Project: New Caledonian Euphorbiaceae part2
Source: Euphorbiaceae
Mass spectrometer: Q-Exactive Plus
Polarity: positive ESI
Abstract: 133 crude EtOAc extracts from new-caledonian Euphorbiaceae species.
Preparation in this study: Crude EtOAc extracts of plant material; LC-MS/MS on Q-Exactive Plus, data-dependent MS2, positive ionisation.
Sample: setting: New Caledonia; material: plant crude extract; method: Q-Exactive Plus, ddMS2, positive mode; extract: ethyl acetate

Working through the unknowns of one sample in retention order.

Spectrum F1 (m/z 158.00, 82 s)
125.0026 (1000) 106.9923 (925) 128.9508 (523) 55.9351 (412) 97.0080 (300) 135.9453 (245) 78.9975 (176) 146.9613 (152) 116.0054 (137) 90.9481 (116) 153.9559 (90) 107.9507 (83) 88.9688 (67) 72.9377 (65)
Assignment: Reads as inorganic or metal-containing ion. (p = 0.80)

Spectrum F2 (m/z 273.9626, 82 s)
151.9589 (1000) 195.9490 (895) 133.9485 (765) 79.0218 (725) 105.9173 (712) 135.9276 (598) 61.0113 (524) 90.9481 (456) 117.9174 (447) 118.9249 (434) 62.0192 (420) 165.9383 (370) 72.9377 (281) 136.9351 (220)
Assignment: Reads as inorganic or metal-containing ion. (p = 0.80)

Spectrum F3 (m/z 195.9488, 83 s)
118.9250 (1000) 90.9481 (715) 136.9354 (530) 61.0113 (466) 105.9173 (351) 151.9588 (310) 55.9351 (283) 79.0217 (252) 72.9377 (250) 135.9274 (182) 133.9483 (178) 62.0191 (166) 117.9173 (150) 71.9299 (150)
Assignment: Reads as inorganic or metal-containing ion. (p = 0.80)

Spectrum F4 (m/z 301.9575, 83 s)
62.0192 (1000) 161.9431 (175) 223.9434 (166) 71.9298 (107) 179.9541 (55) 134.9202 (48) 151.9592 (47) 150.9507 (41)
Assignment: Reads as inorganic or metal-containing ion. (p = 0.80)

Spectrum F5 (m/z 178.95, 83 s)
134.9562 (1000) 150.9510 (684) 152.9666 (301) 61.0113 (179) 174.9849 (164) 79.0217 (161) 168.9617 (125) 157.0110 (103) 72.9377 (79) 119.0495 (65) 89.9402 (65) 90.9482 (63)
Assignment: Reads as inorganic or metal-containing ion. (p = 0.80)

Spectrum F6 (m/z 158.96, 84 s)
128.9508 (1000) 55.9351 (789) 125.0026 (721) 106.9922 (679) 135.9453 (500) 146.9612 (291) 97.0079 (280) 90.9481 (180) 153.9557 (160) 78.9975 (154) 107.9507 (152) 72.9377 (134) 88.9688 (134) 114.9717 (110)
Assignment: Reads as inorganic or metal-containing ion. (p = 0.80)

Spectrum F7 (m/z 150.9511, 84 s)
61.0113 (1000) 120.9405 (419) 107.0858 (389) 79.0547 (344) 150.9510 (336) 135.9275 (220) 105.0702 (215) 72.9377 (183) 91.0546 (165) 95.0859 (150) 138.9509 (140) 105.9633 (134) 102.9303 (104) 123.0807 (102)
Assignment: No confident formula. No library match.

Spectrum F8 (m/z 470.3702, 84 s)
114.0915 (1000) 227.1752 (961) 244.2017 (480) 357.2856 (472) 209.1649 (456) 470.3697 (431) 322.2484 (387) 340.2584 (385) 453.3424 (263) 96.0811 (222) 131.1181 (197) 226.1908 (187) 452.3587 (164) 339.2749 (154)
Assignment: Fragments with one fitting formula: 131.1181 C6H15N2O+, 114.0915 C6H12NO+, 96.0811 C6H10N+. No confident formula. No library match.

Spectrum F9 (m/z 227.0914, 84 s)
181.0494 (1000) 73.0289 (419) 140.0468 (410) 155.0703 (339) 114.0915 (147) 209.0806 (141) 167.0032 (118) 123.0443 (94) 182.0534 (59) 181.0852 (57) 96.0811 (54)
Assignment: Fragments with one fitting formula: 155.0703 C8H11O3+, 123.0443 C7H7O2+, 96.0811 C6H10N+, 73.0289 C3H5O2+. No confident formula. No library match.

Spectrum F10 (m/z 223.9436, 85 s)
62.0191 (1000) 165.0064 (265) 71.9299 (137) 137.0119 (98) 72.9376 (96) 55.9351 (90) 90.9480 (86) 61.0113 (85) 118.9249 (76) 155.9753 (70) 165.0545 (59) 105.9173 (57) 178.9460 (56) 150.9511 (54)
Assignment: Reads as inorganic or metal-containing ion. (p = 0.80)

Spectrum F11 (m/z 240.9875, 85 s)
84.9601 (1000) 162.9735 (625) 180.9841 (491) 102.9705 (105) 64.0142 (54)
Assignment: Reads as inorganic or metal-containing ion. (p = 0.80)

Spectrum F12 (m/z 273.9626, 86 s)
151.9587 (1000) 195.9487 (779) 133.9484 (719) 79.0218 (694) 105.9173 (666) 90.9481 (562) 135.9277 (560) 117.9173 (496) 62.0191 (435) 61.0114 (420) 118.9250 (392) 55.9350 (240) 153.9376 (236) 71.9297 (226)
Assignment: Reads as inorganic or metal-containing ion. (p = 0.80)

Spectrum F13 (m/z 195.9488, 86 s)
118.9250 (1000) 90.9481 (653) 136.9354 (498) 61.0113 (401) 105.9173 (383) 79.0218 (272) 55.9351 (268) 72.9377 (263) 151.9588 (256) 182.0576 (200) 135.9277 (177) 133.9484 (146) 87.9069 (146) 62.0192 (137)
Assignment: Reads as inorganic or metal-containing ion. (p = 0.80)

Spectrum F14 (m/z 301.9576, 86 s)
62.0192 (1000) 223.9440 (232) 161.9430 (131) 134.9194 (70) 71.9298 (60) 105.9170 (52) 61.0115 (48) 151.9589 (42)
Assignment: Reads as inorganic or metal-containing ion. (p = 0.80)

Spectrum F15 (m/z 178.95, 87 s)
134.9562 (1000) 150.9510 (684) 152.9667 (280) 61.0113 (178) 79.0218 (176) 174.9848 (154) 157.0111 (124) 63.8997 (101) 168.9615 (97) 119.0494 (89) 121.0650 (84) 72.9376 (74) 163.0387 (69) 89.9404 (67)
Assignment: Reads as inorganic or metal-containing ion. (p = 0.80)

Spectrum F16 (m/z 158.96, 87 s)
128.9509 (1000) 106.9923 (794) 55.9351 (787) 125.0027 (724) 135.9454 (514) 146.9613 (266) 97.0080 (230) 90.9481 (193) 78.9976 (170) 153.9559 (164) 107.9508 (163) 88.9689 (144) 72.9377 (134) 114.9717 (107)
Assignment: Reads as inorganic or metal-containing ion. (p = 0.80)

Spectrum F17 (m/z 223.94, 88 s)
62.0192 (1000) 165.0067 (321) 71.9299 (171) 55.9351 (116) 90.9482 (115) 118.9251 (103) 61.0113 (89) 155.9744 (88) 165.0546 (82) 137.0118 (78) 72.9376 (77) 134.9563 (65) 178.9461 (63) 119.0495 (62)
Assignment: Reads as inorganic or metal-containing ion. A better scan would help confirm this. (p = 0.78)

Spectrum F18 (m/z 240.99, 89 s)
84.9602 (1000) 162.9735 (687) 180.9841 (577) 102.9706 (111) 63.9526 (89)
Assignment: Reads as inorganic or metal-containing ion. (p = 0.80)

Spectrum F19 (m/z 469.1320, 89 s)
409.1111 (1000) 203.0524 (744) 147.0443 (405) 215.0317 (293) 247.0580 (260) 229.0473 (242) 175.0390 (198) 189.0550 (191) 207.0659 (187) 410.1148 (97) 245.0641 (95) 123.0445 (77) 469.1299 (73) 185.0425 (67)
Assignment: Fragments with one fitting formula: 123.0445 C7H7O2+. No confident formula. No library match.

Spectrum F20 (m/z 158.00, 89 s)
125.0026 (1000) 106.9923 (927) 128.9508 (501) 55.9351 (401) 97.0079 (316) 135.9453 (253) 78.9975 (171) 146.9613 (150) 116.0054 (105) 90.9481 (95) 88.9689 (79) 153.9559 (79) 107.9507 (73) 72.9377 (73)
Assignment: Reads as inorganic or metal-containing ion. (p = 0.80)

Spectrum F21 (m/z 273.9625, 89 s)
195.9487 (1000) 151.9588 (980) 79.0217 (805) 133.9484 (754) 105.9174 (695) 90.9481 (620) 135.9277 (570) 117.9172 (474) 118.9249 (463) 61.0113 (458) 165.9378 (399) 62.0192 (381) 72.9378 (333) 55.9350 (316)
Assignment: Reads as inorganic or metal-containing ion. (p = 0.80)

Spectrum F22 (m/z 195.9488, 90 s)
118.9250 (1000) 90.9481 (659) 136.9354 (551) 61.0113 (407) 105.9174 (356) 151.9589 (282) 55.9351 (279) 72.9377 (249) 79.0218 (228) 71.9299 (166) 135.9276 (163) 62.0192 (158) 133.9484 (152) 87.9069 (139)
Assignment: Reads as inorganic or metal-containing ion. (p = 0.80)

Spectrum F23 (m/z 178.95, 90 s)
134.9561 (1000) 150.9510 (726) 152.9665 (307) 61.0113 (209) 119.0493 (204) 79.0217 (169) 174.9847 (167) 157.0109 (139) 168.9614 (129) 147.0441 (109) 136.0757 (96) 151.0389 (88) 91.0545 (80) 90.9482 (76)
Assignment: Reads as inorganic or metal-containing ion. (p = 0.80)

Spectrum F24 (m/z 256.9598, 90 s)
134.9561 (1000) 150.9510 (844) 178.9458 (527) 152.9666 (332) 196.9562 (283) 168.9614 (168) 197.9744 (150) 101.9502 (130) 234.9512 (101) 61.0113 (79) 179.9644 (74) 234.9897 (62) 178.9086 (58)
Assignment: Reads as inorganic or metal-containing ion. (p = 0.80)

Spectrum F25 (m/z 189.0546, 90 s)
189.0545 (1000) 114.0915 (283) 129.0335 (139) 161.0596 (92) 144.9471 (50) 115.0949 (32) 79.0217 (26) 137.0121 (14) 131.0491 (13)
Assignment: Fragments with one fitting formula: 114.0915 C6H12NO+. No confident formula. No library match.

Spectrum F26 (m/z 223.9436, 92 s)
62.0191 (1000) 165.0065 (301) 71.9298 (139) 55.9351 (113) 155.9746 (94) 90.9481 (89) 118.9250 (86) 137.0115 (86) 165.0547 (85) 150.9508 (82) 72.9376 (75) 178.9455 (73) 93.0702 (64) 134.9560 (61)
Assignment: Reads as inorganic or metal-containing ion. (p = 0.80)

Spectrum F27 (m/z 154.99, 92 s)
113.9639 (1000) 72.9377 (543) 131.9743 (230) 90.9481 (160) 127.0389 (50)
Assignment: Reads as inorganic or metal-containing ion. (p = 0.80)

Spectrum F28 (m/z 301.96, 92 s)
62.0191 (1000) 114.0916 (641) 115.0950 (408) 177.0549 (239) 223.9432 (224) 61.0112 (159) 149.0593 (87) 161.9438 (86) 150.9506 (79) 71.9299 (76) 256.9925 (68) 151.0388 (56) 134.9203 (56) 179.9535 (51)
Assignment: Reads as inorganic or metal-containing ion. A better scan would help confirm this. (p = 0.78)

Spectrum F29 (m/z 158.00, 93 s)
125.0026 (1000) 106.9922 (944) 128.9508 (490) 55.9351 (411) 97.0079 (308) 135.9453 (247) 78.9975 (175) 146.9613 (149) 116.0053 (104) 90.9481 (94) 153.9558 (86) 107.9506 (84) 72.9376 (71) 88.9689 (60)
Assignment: Reads as inorganic or metal-containing ion. (p = 0.80)
